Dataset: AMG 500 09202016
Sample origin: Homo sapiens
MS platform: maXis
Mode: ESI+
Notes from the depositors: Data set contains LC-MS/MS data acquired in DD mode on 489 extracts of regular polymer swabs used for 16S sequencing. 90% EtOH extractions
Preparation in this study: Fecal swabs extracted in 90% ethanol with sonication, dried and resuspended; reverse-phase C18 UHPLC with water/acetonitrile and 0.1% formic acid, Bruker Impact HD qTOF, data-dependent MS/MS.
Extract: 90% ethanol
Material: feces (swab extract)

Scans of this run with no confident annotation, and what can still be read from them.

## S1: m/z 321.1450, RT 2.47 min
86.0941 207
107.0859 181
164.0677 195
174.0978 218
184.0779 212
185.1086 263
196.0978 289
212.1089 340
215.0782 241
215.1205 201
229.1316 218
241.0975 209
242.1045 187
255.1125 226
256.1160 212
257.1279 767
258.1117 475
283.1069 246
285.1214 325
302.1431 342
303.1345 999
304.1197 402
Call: Ion formula C16H21N2O5+; adduct and structure open.

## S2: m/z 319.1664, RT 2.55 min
107.0491 91 C7H7O+
120.0838 121
123.0457 102
132.0806 122 C9H10N+
133.0648 130 C9H9O+
134.0607 133 C8H8NO+
136.0729 102
148.0772 999
166.0872 961 C9H12NO2+
172.0754 66 C11H10NO+
176.0692 150
187.0758 84 C12H11O2+
188.0723 106
194.0816 519 C10H12NO3+
258.1131 155 C15H16NO3+ (loss of C2H7NO)
273.1597 262 C16H21N2O2+ (loss of CH2O2)
281.1141 164
291.1737 69
301.1518 207
302.1082 114
317.1298 68
319.1652 107 C17H23N2O4+ precursor
Call: Best ion formula, uncertain: C17H23N2O4+.
Possible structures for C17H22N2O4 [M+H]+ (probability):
CCc1c(Cc2[nH]c(C(=O)O)c(C)c2CC)[nH]c(C(=O)O)c1C, p=19%
something else, p=81%

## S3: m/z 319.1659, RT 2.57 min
107.0488 238 C7H7O+
133.0650 374 C9H9O+
134.0615 139 C8H8NO+
136.0782 124
145.0639 171
148.0762 999 C9H10NO+
149.0794 149
161.0587 237
166.0868 747 C9H12NO2+
176.0699 137
179.0703 183 C10H11O3+
188.0783 141
194.0809 528 C10H12NO3+
256.0938 129
258.1117 127
273.1600 221 C16H21N2O2+ (loss of CH2O2)
281.1164 508
282.1190 214
301.1574 287
304.1182 234
317.1507 152
319.1667 158 C17H23N2O4+ precursor
Call: Best ion formula, uncertain: C17H23N2O4+.

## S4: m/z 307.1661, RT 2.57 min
94.0638 171
95.0862 132 C7H11+
108.0450 212 C6H6NO+
122.0613 440 C7H8NO+
136.0765 177 C8H10NO+
138.0923 295 C8H12NO+
140.1062 171
150.0569 290
159.1040 134 C11H13N+•
160.0780 128
180.1015 486 C10H14NO2+
187.0982 149
215.0890 125
216.1015 129
230.1200 226
244.1304 151
260.1269 152
272.1305 126
289.1562 999 C16H21N2O3+ (loss of H2O)
290.1331 197
305.1483 143
307.1660 380 C16H23N2O4+ precursor
Call: Best ion formula, uncertain: C16H23N2O4+.

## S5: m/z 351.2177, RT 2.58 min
109.1021 55 C8H13+
111.0446 65 C6H7O2+
117.0700 53 C9H9+
119.0855 44 C9H11+
128.0617 44
133.1011 41 C10H13+
136.0760 94
137.0982 65
143.0878 44
145.0997 49
147.1170 47 C11H15+
164.0707 169
182.0823 254
237.1628 40
251.1787 44
269.1930 92
287.2049 109
297.1843 186
315.1985 119
331.1928 50
333.2066 999 C20H29O4+ (loss of H2O)
334.2140 205 C20H30O4+•
Call: C20H31O5+; most likely C20H30O5 as [M+H]+. No structure assigned.

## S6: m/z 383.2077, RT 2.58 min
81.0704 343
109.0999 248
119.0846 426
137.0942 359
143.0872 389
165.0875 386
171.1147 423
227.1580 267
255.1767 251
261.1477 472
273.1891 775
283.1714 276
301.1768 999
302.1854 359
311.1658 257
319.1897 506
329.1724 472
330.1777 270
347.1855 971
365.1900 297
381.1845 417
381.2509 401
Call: Best ion formula, uncertain: C20H31O7+. Some main peaks are unassigned, so the spectrum may be mixed.

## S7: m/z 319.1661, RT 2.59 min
107.0484 201
133.0646 656 C9H9O+
134.0607 208 C8H8NO+
136.0784 121
145.0662 417 C10H9O+
148.0768 818 C9H10NO+
159.0779 122 C6H11N2O3+
161.0598 387 C10H9O2+
162.0636 178
166.0865 924 C9H12NO2+
167.0866 132 C13H11+
179.0701 260 C10H11O3+
187.0748 155
194.0814 430 C10H12NO3+
205.0895 140 C15H11N+•
258.1057 200
263.1064 147
273.1599 246 C16H21N2O2+ (loss of CH2O2)
281.1184 999
282.1213 437
291.1753 136
302.1000 136
Call: Best ion formula, uncertain: C17H23N2O4+.

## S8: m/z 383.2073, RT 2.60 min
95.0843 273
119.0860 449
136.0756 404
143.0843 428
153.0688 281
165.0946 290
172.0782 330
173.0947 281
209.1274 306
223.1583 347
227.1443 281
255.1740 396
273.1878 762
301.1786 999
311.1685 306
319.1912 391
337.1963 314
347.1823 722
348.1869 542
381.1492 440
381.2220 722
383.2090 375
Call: Best ion formula, uncertain: C20H31O7+. Some main peaks are unassigned, so the spectrum may be mixed.

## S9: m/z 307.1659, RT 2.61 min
95.0853 118 C7H11+
110.0774 66
120.0814 85 C8H10N+
122.0594 298
127.0954 79
138.0912 261 C8H12NO+
145.0924 90
146.0565 73
150.0553 277 C8H8NO2+
160.0756 167 C10H10NO+
164.0728 118
174.0641 68
180.1055 85
192.0775 67
202.0876 72 C12H12NO2+
215.0896 72
264.1207 65
272.1349 226
289.1549 999 C16H21N2O3+ (loss of H2O)
290.1395 118 C16H20NO4+ (loss of NH3)
305.1560 71
307.1620 216
Call: C16H23N2O4+; most likely C16H22N2O4 as [M+H]+. No structure assigned.

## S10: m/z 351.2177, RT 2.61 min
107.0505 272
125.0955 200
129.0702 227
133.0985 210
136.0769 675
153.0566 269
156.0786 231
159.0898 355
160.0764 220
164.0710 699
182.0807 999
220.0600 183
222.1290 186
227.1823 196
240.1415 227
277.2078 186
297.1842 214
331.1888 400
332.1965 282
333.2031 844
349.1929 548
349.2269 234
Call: Ion formula C20H31O5+; adduct and structure open. A better scan would help confirm this. Some main peaks are unassigned, so the spectrum may be mixed.

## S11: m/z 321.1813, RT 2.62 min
83.0861 129 C6H11+
108.0817 364 C7H10N+
126.0918 273 C7H12NO+
134.0616 89
136.0756 369 C8H10NO+
148.0770 133 C9H10NO+
150.0912 408 C9H12NO+
166.0863 117 C9H12NO2+
168.1017 999 C9H14NO2+
169.1042 71
178.0868 547 C10H12NO2+
194.0812 196 C10H12NO3+
196.0971 594 C10H14NO3+
197.0997 63
233.1650 67 C14H21N2O+ (loss of C3H4O3)
261.1589 66
273.1618 57 C16H21N2O2+ (loss of CH4O2)
275.1765 357 C16H23N2O2+ (loss of CH2O2)
293.1859 300 C16H25N2O3+ (loss of CO)
303.1706 639 C17H23N2O3+ (loss of H2O)
304.1718 171
321.1800 383 C17H25N2O4+ precursor
Call: C17H25N2O4+; most likely C17H24N2O4 as [M+H]+. No structure assigned.

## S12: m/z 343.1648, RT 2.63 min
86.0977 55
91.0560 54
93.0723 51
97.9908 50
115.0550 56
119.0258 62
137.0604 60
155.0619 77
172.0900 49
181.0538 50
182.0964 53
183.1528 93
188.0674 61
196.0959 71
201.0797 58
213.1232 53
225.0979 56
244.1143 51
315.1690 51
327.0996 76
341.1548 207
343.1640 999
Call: Best ion formula, uncertain: C17H24N2NaO4+. This ion alone may not settle the call.

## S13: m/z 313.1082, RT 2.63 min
75.0461 41
86.0996 70
96.0801 85
105.0456 42
107.0500 999 C7H7O+
108.0512 176
125.0459 41
127.0418 41
133.1034 47
189.0574 112
211.0860 61
217.0790 50
225.1047 44
232.0777 49
249.0973 63
250.0773 46
253.0876 67 C16H13O3+ (loss of C2H4O2)
286.1428 52
295.0979 46 C18H15O4+ (loss of H2O)
311.0929 55
311.1387 66
311.1735 72
Call: Best ion formula, uncertain: C18H17O5+.

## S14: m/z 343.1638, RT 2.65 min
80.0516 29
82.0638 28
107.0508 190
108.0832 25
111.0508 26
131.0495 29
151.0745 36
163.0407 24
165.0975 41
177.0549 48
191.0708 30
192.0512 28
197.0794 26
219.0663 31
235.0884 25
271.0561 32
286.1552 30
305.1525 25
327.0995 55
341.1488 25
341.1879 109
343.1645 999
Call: Best ion formula, uncertain: C17H24N2NaO4+. This ion alone may not settle the call.

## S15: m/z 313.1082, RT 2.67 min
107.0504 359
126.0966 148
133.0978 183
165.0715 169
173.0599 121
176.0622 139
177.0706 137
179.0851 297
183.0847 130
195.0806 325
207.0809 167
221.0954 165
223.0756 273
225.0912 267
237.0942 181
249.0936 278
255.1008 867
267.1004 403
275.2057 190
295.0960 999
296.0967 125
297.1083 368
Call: Ion formula C18H17O5+; adduct and structure open.
